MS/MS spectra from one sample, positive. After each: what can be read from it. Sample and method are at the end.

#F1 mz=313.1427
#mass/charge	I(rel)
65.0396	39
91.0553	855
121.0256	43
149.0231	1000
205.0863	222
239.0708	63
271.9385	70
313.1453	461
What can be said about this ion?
[M+H]+ of C19H20O4; probably Benzyl butyl phthalate, CCCCOC(=O)c1ccccc1C(=O)OCc1ccccc1 or a near isomer. Confidence 0.81. RT 2.2 min.
Possible structures for C19H20O4 [M+H]+ (probability): Benzyl butyl phthalate, CCCCOC(=O)c1ccccc1C(=O)OCc1ccccc1, p=45% | not listed, p=55%

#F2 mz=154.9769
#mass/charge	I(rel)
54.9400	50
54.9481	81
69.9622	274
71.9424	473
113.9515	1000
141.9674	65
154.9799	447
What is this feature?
Likely inorganic or metal-containing ion. Confidence 0.80. RT 2.4 min.

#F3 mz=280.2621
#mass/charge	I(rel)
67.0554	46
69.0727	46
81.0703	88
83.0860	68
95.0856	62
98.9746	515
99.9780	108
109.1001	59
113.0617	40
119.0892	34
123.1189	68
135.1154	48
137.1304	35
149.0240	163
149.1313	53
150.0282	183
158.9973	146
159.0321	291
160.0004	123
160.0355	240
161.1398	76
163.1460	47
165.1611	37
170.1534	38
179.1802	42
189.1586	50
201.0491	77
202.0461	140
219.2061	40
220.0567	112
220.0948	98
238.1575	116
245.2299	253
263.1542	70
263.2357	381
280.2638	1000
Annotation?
Precursor loses NH3 to 263.2357. Tentative composition C18H34NO+. Much of the strong signal is not assigned to this ion. RT 2.1 min.

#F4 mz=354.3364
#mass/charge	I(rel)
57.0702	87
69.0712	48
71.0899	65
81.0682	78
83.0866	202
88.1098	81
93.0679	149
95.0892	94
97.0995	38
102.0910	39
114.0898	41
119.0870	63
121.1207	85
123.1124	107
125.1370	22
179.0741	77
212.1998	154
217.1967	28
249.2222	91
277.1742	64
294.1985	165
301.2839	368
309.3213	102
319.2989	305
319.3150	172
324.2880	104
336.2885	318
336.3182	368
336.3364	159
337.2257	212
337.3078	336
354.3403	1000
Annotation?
Precursor loses H2O + NH3 to 319.2989. Fragments with one fitting formula: 83.0866 C6H11+, 57.0702 C4H9+. No confident formula. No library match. RT 2.6 min.

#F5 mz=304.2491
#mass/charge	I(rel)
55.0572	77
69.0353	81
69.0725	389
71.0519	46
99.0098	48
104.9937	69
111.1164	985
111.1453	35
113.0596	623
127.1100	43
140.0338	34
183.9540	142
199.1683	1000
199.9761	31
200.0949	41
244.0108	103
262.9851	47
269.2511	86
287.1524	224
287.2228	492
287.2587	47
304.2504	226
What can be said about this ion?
Precursor loses NH3 to 287.2228. Formula candidates: C16H34NO4+ (46% of fragment height). Top candidate: [M+NH4]+ of C16H30O4. Under C16H34NO4+: assigned ions: 199.1683 C12H23O2+, 111.1164 C8H15+. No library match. RT 1.7 min.

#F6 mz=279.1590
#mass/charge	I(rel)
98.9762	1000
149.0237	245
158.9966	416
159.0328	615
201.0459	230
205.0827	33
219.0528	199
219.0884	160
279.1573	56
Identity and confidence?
Likely calcium adduct ion: CaC10H27N2O4+. Confidence 0.73. RT 2.4 min.

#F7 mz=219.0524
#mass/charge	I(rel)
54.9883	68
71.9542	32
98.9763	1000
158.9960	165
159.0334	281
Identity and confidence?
Likely metal adduct ion. Confidence 0.60. RT 2.2 min.

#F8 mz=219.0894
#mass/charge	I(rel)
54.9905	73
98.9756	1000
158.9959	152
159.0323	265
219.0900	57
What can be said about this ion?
Likely metal adduct ion. Confidence 0.71. RT 2.4 min.

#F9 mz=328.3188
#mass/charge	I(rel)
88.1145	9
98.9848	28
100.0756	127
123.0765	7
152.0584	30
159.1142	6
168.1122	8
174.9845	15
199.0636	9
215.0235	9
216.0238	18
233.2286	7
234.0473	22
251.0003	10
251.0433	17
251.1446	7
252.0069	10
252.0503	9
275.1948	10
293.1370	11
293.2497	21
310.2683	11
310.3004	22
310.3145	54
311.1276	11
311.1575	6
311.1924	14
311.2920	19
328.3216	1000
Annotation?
Precursor loses NH3 to 311.2920. Ion formula C20H42NO2+; adduct and structure open. This scan alone may not settle the call. RT 2.2 min.

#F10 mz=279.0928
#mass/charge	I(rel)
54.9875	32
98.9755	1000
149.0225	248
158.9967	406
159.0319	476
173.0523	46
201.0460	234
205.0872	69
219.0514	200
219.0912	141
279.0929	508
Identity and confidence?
Precursor loses C6H6 to 201.0460. Ion formula C18H16OP+; adduct and structure open. Much of the strong signal is not assigned to this ion. RT 2.6 min.

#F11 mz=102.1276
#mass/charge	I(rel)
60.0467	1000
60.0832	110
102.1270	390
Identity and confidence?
Tentative composition C6H16N+. RT 2.1 min.

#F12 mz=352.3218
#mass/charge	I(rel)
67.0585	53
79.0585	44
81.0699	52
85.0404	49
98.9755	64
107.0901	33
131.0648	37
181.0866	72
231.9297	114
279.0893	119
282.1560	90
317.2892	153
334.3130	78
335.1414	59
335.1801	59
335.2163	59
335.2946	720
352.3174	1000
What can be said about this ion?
Precursor loses NH3 to 335.2946, H2O to 334.3130. Fragments with one fitting formula: 81.0699 C6H9+. Formula candidates: C22H42NO2+ (25% of fragment height). Top candidate: [M+H]+ of C22H41NO2. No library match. RT 2.4 min.

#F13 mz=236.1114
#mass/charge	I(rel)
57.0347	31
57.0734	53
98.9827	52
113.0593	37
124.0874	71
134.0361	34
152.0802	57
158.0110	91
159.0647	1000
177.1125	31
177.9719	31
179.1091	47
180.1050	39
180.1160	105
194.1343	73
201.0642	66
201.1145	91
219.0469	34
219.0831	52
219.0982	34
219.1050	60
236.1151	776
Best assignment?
Formula candidates: C9H18NO6+ (38% of fragment height). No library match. RT 2.5 min.

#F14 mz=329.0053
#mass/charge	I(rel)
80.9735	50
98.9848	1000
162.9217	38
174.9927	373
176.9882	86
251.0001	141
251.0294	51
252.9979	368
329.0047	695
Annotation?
Formula candidates: C9H12N2NaO6P2+ (87% of fragment height). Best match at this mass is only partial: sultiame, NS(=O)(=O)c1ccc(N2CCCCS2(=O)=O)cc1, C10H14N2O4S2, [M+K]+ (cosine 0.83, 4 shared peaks). RT 2.6 min.

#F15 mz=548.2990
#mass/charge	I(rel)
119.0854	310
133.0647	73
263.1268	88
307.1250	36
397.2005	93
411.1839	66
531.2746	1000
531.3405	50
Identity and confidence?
Precursor loses NH3 to 531.2746. Ion C33H42NO6+, likely [M+NH4]+ of C33H38O6; structure open. Confidence 0.89. RT 2.3 min.

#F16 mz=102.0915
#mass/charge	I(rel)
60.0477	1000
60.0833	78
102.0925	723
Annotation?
Tentative composition C5H12NO+. RT 2.4 min.

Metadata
Organism listed for the study: Homo sapiens
Study design: Obese subfertile women underwent a very low energy diet with liquid meal replacement or standard dietary counseling and education. Plasma was profiled before and after the intervention to assess metabolic effects of weight reduction.
Dataset: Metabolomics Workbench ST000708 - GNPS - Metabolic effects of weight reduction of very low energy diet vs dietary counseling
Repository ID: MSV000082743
